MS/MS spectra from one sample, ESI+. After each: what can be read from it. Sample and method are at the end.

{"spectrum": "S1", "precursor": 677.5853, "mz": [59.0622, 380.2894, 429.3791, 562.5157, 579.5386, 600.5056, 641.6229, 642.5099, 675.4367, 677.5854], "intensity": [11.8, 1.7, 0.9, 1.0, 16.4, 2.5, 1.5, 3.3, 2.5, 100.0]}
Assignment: The ion is C41H77N2O5+. This ion alone may not settle the call. RT 467 s.

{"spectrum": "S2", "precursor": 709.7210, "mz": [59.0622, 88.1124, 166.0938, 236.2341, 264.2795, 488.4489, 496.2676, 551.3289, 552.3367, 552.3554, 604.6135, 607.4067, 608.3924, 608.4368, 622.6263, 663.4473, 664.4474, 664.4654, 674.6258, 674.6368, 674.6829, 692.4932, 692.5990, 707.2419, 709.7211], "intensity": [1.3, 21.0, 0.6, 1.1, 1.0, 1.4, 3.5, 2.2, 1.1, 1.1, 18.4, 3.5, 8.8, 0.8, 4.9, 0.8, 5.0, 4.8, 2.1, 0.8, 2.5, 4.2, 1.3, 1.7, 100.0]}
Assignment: Precursor loses H2O + NH3 to 674.6829. By mass alone: 88.1124 C5H14N+. RT 510 s.

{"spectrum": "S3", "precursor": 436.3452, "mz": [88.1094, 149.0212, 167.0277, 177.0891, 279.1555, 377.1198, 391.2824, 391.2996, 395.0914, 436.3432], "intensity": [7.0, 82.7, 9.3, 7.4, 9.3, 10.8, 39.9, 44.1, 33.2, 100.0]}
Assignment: The ion is C26H46NO4+. A better scan would help confirm this. RT 476 s.

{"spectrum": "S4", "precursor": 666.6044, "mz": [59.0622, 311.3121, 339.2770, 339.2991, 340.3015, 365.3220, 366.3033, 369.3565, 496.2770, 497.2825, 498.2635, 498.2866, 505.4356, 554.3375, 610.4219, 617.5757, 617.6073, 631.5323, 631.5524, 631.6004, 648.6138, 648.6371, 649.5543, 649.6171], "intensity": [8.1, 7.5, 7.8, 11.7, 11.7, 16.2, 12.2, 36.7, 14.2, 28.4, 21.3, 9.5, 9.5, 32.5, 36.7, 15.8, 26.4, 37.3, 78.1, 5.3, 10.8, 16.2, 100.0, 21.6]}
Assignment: Ion formula probably C41H80NO5+. A better scan would help confirm this. RT 486 s.

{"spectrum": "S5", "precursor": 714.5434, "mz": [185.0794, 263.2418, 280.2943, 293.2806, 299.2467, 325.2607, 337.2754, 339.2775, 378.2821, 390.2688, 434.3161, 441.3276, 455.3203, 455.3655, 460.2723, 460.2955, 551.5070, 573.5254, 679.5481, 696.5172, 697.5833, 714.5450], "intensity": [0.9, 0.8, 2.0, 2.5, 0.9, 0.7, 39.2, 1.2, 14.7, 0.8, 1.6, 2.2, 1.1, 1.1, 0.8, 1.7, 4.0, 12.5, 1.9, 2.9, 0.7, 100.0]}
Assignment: Ion formula probably C40H77NO7P+. RT 414 s.
Assigned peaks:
- 551.5070 C38H65NO+•
- 573.5254 C38H69O3+ (C2H8NO4P lost)
- 714.5450 C40H77NO7P+ precursor

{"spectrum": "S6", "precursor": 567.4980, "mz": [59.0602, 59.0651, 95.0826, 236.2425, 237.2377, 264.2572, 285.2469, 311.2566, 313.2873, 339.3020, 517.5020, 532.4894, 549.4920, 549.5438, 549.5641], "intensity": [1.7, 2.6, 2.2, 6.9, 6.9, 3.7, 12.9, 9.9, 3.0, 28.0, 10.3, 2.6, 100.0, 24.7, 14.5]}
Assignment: The ion is C35H67O5+. A better scan would help confirm this. RT 451 s.

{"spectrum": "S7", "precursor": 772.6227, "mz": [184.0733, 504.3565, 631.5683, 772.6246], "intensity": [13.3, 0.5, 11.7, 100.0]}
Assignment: Likely formula C44H86NO7P ([M+H]+, ion C44H87NO7P+). Likely class: Glycerophospholipids. Confidence 0.82. RT 452 s.
Assigned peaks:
- 184.0733 C5H15NO4P+
- 631.5683 C41H75O4+ (C3H12NO3P lost)
- 772.6246 C44H87NO7P+ precursor

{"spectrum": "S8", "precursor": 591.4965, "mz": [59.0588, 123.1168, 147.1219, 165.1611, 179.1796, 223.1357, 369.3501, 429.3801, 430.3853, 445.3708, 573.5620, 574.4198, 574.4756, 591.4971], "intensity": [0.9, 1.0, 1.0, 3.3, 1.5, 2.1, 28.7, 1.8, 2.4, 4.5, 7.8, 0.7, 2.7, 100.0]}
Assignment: Ion formula probably C35H68NaO5+. RT 481 s.
Assigned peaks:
- 179.1796 C13H23+
- 591.4971 C35H68NaO5+ precursor

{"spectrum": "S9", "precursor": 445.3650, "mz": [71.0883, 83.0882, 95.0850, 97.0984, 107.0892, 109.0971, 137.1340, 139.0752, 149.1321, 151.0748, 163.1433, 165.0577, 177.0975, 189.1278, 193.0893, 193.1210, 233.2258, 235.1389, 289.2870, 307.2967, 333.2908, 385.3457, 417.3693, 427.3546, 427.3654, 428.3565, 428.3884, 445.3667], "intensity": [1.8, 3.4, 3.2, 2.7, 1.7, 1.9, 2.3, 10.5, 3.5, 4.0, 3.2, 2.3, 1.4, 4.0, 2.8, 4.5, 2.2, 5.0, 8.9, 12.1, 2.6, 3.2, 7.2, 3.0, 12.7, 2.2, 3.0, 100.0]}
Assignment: Precursor loses H2O to 427.3546, CO to 417.3693. By mass alone: 163.1433 C7H19N2O2+, 149.1321 C11H17+, 95.0850 C7H11+. RT 419 s.

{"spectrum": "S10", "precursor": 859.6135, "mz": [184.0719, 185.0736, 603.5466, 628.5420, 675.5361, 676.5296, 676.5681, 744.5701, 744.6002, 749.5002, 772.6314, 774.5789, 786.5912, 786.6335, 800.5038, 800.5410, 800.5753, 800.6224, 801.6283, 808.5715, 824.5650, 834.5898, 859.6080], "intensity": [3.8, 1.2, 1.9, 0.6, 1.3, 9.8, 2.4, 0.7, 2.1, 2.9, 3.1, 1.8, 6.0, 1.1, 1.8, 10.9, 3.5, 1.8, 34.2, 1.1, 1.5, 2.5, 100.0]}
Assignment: Ion formula probably C52H84NaO8+. This ion alone may not settle the call. RT 416 s.

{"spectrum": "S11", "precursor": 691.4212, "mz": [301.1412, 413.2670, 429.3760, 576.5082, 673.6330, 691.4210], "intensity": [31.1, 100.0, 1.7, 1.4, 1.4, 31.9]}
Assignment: Ranked ion formulas (unconfirmed): C42H59O8+ 0.18. RT 449 s.

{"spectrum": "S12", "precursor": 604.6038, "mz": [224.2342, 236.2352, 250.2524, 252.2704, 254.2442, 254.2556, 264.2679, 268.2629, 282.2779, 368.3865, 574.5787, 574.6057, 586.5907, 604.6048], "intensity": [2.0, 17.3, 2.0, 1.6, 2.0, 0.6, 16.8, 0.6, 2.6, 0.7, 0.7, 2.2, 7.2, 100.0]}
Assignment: The ion is C40H78NO2+. Confidence 0.99. RT 510 s.
Assigned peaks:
- 250.2524 C17H32N+
- 264.2679 C18H34N+
- 282.2779 C18H36NO+
- 586.5907 C40H76NO+ (H2O lost)
- 604.6048 C40H78NO2+ precursor

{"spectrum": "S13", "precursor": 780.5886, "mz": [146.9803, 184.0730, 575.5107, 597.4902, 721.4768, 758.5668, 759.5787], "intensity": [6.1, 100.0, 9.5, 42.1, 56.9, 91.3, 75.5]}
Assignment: Ion formula probably C43H84NNaO7P+. The call may need more than this one scan. RT 382 s.

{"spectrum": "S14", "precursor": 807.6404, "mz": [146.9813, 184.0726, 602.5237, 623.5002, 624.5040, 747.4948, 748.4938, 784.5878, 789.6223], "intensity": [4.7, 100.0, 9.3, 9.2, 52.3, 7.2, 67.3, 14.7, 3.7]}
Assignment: A weak lead: SM 42:5;O2, C47H87N2O6P, [M+H]+. RT 386 s.

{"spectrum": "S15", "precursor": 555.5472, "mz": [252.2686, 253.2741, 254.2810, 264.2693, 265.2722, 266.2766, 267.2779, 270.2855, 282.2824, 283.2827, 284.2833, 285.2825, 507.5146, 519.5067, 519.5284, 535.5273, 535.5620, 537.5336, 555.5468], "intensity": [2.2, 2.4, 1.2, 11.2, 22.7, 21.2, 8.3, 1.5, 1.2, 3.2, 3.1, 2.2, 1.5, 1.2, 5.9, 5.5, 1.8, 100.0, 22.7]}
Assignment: Ranked ion formulas (unconfirmed): C34H71N2O3+ 0.95. If right, neutral C34H70N2O3, [M+H]+. Assuming C34H71N2O3+: fragment formulas: 537.5336 C34H69N2O2+, 264.2693 C18H34N+. Precursor loses H2O to 537.5336. RT 430 s.

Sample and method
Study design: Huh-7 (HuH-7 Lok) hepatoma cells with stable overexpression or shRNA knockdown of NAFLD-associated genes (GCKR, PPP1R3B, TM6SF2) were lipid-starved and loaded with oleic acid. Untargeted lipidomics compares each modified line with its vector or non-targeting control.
Method: positive mode QTOF lipidomics
Run type: pooled QC
Study: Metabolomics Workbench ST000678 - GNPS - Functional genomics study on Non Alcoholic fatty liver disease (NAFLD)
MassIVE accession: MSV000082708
